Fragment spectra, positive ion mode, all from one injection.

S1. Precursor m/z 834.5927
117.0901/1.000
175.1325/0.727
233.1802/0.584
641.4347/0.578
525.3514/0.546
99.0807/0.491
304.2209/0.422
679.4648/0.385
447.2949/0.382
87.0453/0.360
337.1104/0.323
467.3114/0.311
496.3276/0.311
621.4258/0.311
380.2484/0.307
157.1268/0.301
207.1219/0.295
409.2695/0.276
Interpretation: Low-mass fragments fit 99.0807 C6H11O+. No formula scored well. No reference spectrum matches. RT = 9.6 min

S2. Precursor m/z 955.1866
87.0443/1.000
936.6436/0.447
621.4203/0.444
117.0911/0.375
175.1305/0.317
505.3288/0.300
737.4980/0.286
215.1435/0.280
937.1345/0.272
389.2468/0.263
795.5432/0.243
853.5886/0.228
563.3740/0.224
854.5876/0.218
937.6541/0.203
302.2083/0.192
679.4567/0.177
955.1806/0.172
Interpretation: Low-mass fragments fit 117.0911 C6H13O2+, 87.0443 C4H7O2+. No formula scored well. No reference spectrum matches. RT = 9.8 min

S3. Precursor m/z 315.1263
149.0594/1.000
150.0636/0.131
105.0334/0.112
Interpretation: Formula candidates: C15H23O5S+ (score 0.11, explains 60%). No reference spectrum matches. RT = 11.3 min

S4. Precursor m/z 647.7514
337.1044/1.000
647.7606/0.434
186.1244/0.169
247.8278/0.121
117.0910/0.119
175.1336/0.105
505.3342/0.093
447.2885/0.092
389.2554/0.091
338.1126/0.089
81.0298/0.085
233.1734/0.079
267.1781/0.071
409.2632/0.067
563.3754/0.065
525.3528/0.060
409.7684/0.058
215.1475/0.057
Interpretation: Low-mass fragments fit 117.0910 C6H13O2+. No formula scored well. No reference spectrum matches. RT = 9.9 min

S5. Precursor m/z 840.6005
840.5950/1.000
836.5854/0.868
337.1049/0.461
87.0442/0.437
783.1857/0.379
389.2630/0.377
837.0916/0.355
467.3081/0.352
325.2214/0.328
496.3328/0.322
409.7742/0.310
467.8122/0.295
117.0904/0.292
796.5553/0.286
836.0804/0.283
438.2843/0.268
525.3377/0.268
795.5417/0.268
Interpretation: Precursor loses C2H7N to 795.5417. Low-mass fragments fit 87.0442 C4H7O2+. No formula scored well. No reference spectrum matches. RT = 9.6 min

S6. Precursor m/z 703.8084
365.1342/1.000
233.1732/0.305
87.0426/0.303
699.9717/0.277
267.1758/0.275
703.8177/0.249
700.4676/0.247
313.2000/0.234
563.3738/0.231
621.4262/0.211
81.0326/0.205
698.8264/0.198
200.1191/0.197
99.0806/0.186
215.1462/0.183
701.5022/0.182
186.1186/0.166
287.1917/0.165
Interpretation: Low-mass fragments fit 99.0806 C6H11O+. No formula scored well. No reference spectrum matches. RT = 10.5 min

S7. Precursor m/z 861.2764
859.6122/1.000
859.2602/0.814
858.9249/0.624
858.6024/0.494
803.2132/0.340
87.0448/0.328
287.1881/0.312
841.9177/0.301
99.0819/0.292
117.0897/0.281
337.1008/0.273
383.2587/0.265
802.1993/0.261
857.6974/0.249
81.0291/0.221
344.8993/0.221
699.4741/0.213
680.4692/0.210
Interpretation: Precursor loses C3H9N to 802.1993. Low-mass fragments fit 87.0448 C4H7O2+. No formula scored well. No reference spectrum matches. RT = 10.2 min

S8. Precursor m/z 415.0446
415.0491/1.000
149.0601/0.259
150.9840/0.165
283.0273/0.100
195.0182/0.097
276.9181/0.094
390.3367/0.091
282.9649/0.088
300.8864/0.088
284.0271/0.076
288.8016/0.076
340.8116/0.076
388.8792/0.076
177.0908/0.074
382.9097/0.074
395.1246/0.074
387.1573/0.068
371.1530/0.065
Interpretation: Formula candidates: C15H15N2O10S+ (score 0.09, explains 44%). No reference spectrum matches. RT = 12.2 min

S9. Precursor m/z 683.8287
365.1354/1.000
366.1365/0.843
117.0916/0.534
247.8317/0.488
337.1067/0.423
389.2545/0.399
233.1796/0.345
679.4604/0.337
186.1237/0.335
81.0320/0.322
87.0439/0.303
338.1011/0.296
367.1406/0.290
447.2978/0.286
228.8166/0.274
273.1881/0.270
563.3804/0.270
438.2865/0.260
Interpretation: Low-mass fragments fit 117.0916 C6H13O2+, 87.0439 C4H7O2+. No formula scored well. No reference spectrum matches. RT = 10.2 min

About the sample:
Source: Homo sapiens
Acquired on: maXis
Material: feces
Dataset: Danone fermentation study
